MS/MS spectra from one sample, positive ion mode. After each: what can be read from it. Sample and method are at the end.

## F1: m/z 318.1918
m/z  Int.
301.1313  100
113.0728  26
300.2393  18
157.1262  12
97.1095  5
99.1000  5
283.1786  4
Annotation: The ion is C15H28NO6+. This scan alone may not settle the call. Some main peaks are unassigned, so the spectrum may be mixed. Observed at 3.5 min.

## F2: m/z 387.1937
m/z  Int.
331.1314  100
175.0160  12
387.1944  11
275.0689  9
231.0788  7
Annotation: Precursor loses C4H8 to 331.1314. Candidate ion formulas, none certain: C19H32O6P+ (score 0.62, explains 100%); C24H28NaO3+ (score 0.10, explains 100%). If right, neutral C19H31O6P, [M+H]+. Assuming C19H32O6P+: fragments: 331.1314 C15H24O6P+, 275.0689 C11H16O6P+, 231.0788 C10H16O4P+, 175.0160 C6H8O4P+. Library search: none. Observed at 4.0 min.

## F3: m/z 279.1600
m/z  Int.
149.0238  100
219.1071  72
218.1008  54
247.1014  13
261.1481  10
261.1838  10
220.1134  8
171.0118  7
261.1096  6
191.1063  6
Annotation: Ion formula probably C16H23O4+. Observed at 3.2 min.

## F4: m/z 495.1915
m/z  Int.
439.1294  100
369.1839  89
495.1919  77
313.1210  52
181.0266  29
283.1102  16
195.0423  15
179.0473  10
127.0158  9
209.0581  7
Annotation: Precursor loses C4H8 to 439.1294. Candidate ion formulas, none certain: C21H37O9P2+ (score 0.85, explains 100%). If right, neutral C21H36O9P2, [M+H]+. Assuming C21H37O9P2+: peaks explained: 439.1294 C17H29O9P2+, 369.1839 C19H30O5P+, 313.1210 C15H22O5P+, 283.1102 C14H20O4P+, 209.0581 C7H14O5P+, 195.0423 C6H12O5P+, 181.0266 C5H10O5P+, 179.0473 C6H12O4P+, 127.0158 C2H8O4P+. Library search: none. Observed at 4.2 min.

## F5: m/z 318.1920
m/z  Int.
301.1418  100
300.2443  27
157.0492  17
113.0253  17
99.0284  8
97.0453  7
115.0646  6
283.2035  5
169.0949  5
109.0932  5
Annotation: The ion is C15H28NO6+. This scan alone may not settle the call. Observed at 3.4 min.

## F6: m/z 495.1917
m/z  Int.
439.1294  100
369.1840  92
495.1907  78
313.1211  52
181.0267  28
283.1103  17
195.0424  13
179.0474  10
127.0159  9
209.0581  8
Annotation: Precursor loses C4H8 to 439.1294. Candidate ion formulas, none certain: C21H37O9P2+ (score 0.85, explains 100%). If right, neutral C21H36O9P2, [M+H]+. Assuming C21H37O9P2+: fragment formulas: 439.1294 C17H29O9P2+, 369.1840 C19H30O5P+, 313.1211 C15H22O5P+, 283.1103 C14H20O4P+, 209.0581 C7H14O5P+, 195.0424 C6H12O5P+, 181.0267 C5H10O5P+, 179.0474 C6H12O4P+, 127.0159 C2H8O4P+. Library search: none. Observed at 3.7 min.

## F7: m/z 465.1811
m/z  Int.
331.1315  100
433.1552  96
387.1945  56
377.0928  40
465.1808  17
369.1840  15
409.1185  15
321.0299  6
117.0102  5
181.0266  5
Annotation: Precursor loses CH4O to 433.1552, C4H8 to 409.1185. Candidate ion formulas, none certain: C20H35O8P2+ (score 0.80, explains 100%). If right, neutral C20H34O8P2, [M+H]+. Assuming C20H35O8P2+: peaks explained: 433.1552 C19H31O7P2+, 409.1185 C16H27O8P2+, 377.0928 C15H23O7P2+, 369.1840 C19H30O5P+, 321.0299 C11H15O7P2+, 181.0266 C5H10O5P+. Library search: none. Observed at 3.9 min.

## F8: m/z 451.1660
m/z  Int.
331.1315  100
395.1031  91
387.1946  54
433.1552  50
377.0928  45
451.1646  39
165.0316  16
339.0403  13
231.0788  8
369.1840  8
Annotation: Precursor loses H2O to 433.1552, C4H8 to 395.1031. Candidate ion formulas, none certain: C19H33O8P2+ (score 0.43, explains 100%). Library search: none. Observed at 3.4 min.

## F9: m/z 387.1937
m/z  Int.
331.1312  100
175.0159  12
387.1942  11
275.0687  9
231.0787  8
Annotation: Precursor loses C4H8 to 331.1312. Candidate ion formulas, none certain: C19H32O6P+ (score 0.61, explains 100%); C24H28NaO3+ (score 0.10, explains 100%). If right, neutral C19H31O6P, [M+H]+. Assuming C19H32O6P+: fragments: 331.1312 C15H24O6P+, 275.0687 C11H16O6P+, 231.0787 C10H16O4P+, 175.0159 C6H8O4P+. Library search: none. Observed at 4.2 min.

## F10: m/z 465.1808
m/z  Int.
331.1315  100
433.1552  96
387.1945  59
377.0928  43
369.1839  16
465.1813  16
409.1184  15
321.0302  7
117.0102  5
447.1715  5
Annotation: Precursor loses CH4O to 433.1552, C4H8 to 409.1184. Candidate ion formulas, none certain: C20H35O8P2+ (score 0.80, explains 100%). If right, neutral C20H34O8P2, [M+H]+. Assuming C20H35O8P2+: main product ions: 447.1715 C20H33O7P2+, 433.1552 C19H31O7P2+, 409.1184 C16H27O8P2+, 377.0928 C15H23O7P2+, 369.1839 C19H30O5P+, 321.0302 C11H15O7P2+. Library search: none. Observed at 4.1 min.

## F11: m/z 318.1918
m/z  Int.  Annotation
99.0441  100  C5H7O2+
113.0599  97  C6H9O2+
157.0864  48  C8H13O3+
115.0756  39  C6H11O2+
97.0647  34  C6H9O+
300.2044  32
101.0591  15  C5H9O2+
272.2103  13
128.1009  12
313.1715  11
Annotation: C15H28NO6+; most likely C15H24O6 as [M+NH4]+. No structure assigned. Observed at 3.5 min.

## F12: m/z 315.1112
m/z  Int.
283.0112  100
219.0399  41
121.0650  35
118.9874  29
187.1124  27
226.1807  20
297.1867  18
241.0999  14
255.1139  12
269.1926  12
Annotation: By mass alone: 121.0650 C8H9O+. No formula scored well. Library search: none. Observed at 3.0 min.

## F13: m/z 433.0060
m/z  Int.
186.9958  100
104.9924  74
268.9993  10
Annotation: Reads as salt cluster ion (C10H15O10Na6+). Observed at 2.8 min.

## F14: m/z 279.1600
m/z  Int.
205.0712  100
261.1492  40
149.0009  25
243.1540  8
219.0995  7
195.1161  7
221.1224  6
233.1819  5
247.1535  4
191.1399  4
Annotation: The ion is C16H23O4+. This scan alone may not settle the call. Observed at 3.5 min.

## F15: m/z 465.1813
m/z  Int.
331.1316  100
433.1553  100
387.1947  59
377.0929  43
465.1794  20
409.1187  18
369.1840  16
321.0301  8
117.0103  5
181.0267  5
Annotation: Precursor loses CH4O to 433.1553, C4H8 to 409.1187. Candidate ion formulas, none certain: C20H35O8P2+ (score 0.73, explains 100%). If right, neutral C20H34O8P2, [M+H]+. Assuming C20H35O8P2+: main product ions: 433.1553 C19H31O7P2+, 409.1187 C16H27O8P2+, 377.0929 C15H23O7P2+, 369.1840 C19H30O5P+, 321.0301 C11H15O7P2+, 181.0267 C5H10O5P+. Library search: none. Observed at 3.6 min.

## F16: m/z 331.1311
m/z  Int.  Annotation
331.1314  100  C15H24O6P+ precursor
175.0159  63  C6H8O4P+
231.0788  20  C10H16O4P+
275.0689  19  C11H16O6P+ loss of C4H8
227.0477  6  C10H12O4P+
101.0598  5  C5H9O2+
Annotation: Ion formula probably C15H24O6P+. Observed at 4.1 min.
Chance of each structure for C15H23O6P [M+H]+: CCCCOP(=O)(OCC1(CO)COC1)Oc1ccccc1 (in silico) 0.15 | none of these 0.85

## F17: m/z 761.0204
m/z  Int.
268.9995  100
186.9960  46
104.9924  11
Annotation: Reads as salt cluster ion (C18H27O18Na10+). Observed at 2.8 min.

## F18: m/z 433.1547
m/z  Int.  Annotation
433.1552  100  C19H31O7P2+ precursor
377.0928  55  C15H23O7P2+ loss of C4H8
321.0299  23  C11H15O7P2+
117.0103  21
147.0211  11  C5H8O3P+
244.9983  6  C5H11O7P2+
347.0822  4  C14H21O6P2+ loss of C5H10O
165.0316  3  C5H10O4P+
175.0160  3  C6H8O4P+
Annotation: Ion formula probably C19H31O7P2+. Observed at 4.2 min.
Chance of each structure for C19H30O7P2 [M+H]+: CC(C)(C)c1ccc(OP2(=O)OCC3(COP(=O)(O)C3)CO2)c(C(C)(C)C)c1 (in silico) 0.16 | none of these 0.84

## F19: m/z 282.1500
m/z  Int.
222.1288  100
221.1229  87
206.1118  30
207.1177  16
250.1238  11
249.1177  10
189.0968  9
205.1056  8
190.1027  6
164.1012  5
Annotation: Precursor loses CH4O to 250.1238, C2H4O2 to 222.1288, C2H5NO2 to 207.1177. No formula scored well. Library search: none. Observed at 3.1 min.

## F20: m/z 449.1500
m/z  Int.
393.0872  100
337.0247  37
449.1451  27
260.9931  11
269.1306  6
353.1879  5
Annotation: Precursor loses C4H8 to 393.0872. Candidate ion formulas, none certain: C19H31O8P2+ (score 0.27, explains 89%); C24H27NaO5P+ (score 0.09, explains 89%). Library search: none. Observed at 3.4 min.

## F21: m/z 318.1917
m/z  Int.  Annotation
99.0440  100  C5H7O2+
113.0597  74  C6H9O2+
97.0648  45  C6H9O+
300.2128  35
157.0866  30  C8H13O3+
243.0737  19
125.0580  17
Annotation: C15H28NO6+; most likely C15H24O6 as [M+NH4]+. No structure assigned. Observed at 3.9 min.

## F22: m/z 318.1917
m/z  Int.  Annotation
113.0598  100  C6H9O2+
99.0442  11  C5H7O2+
292.0772  5
97.0647  5  C6H9O+
264.1013  4
Annotation: Ion formula probably C15H28NO6+. Observed at 3.7 min.

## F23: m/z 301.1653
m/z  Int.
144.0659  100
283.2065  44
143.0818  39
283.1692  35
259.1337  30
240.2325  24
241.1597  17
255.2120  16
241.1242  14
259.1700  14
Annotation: Ion formula probably C15H25O6+. Another ion of the same compound would help confirm this. Observed at 3.7 min.

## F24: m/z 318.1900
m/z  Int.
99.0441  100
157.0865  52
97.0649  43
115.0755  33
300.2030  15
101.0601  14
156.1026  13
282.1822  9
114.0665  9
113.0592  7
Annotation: By mass alone: 157.0865 C8H13O3+, 156.1026 C8H14NO2+, 115.0755 C6H11O2+, 114.0665 C4H8N3O+, 101.0601 C5H9O2+, 99.0441 C5H7O2+, 97.0649 C6H9O+. No formula scored well. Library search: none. Observed at 3.2 min.

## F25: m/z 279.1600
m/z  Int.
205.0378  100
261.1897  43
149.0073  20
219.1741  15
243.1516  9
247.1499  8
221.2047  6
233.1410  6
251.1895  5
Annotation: Ion formula probably C16H23O4+. This scan alone may not settle the call. Some main peaks are unassigned, so the spectrum may be mixed. Observed at 3.2 min.

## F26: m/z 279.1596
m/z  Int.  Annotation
149.0238  100  C8H5O3+
261.1850  16
261.1492  12  C16H21O3+ loss of H2O
123.0809  11  C8H11O+
219.1084  9
109.1015  9  C8H13+
137.0963  9  C9H13O+
191.1060  9
219.1375  9
218.1012  8
Annotation: C16H23O4+; most likely C16H22O4 as [M+H]+. No structure assigned. Class: Benzene and substituted derivatives. Observed at 3.4 min.
Chance of each structure for C16H22O4 [M+H]+: Dibutyl phthalate, CCCCOC(=O)c1ccccc1C(=O)OCCCC 0.10 | Diisobutyl phthalate, CC(C)COC(=O)c1ccccc1C(=O)OCC(C)C 0.04 | Octyl hydrogen phthalate, CCCCCCCCOC(=O)c1ccccc1C(=O)O 0.03 | none of these 0.83

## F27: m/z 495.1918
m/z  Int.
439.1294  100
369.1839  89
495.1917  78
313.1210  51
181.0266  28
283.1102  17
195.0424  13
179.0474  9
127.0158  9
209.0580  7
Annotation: Precursor loses C4H8 to 439.1294. Candidate ion formulas, none certain: C21H37O9P2+ (score 0.87, explains 100%). If right, neutral C21H36O9P2, [M+H]+. Assuming C21H37O9P2+: fragment formulas: 439.1294 C17H29O9P2+, 369.1839 C19H30O5P+, 313.1210 C15H22O5P+, 283.1102 C14H20O4P+, 209.0580 C7H14O5P+, 195.0424 C6H12O5P+, 181.0266 C5H10O5P+, 179.0474 C6H12O4P+, 127.0158 C2H8O4P+. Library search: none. Observed at 3.9 min.

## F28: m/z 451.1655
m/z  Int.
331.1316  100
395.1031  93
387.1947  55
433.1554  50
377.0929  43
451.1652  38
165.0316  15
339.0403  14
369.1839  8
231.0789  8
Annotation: Precursor loses H2O to 433.1554, C4H8 to 395.1031. Candidate ion formulas, none certain: C19H33O8P2+ (score 0.73, explains 100%). If right, neutral C19H32O8P2, [M+H]+. Assuming C19H33O8P2+: fragment formulas: 433.1554 C19H31O7P2+, 395.1031 C15H25O8P2+, 377.0929 C15H23O7P2+, 369.1839 C19H30O5P+, 339.0403 C11H17O8P2+, 231.0789 C10H16O4P+, 165.0316 C5H10O4P+. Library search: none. Observed at 3.8 min.

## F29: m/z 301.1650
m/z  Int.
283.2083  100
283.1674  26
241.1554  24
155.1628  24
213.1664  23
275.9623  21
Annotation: Ion formula probably C15H25O6+. Another ion of the same compound would help confirm this. Observed at 3.8 min.

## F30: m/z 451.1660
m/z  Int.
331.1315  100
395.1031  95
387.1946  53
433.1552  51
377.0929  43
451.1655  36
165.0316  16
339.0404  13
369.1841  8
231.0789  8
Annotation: Precursor loses H2O to 433.1552, C4H8 to 395.1031. Candidate ion formulas, none certain: C19H33O8P2+ (score 0.33, explains 100%). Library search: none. Observed at 3.3 min.

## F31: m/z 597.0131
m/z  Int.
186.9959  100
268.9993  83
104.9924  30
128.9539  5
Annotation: Reads as salt cluster ion (C14H21O14Na8+). Observed at 2.8 min.

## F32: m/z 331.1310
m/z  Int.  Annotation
331.1316  100  C15H24O6P+ precursor
175.0160  64  C6H8O4P+
231.0789  20  C10H16O4P+
275.0690  19  C11H16O6P+ loss of C4H8
101.0598  6  C5H9O2+
227.0476  5  C10H12O4P+
Annotation: Ion formula probably C15H24O6P+. Observed at 4.0 min.
Chance of each structure for C15H23O6P [M+H]+: CCCCOP(=O)(OCC1(CO)COC1)Oc1ccccc1 (in silico) 0.15 | none of these 0.85

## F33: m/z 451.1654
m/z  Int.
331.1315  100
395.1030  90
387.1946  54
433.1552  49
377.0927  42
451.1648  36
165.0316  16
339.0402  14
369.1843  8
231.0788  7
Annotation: Precursor loses H2O to 433.1552, C4H8 to 395.1030. Candidate ion formulas, none certain: C19H33O8P2+ (score 0.78, explains 100%); C24H29NaO5P+ (score 0.10, explains 100%). If right, neutral C19H32O8P2, [M+H]+. Assuming C19H33O8P2+: fragment formulas: 433.1552 C19H31O7P2+, 395.1030 C15H25O8P2+, 377.0927 C15H23O7P2+, 369.1843 C19H30O5P+, 339.0402 C11H17O8P2+, 231.0788 C10H16O4P+, 165.0316 C5H10O4P+. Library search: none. Observed at 3.6 min.

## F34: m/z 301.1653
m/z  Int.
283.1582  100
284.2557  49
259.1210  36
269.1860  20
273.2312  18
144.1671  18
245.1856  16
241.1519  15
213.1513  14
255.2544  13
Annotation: Ion formula probably C15H25O6+. Another ion of the same compound would help confirm this. Observed at 3.7 min.

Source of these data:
Source: Homo sapiens
Mass spectrometer: LTQ Velos ETD
Study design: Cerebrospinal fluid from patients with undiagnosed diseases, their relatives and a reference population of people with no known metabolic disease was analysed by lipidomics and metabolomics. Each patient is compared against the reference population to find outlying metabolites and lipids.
Material: cerebrospinal fluid
Method: LC-MS/MS lipidomics, positive mode
Clinical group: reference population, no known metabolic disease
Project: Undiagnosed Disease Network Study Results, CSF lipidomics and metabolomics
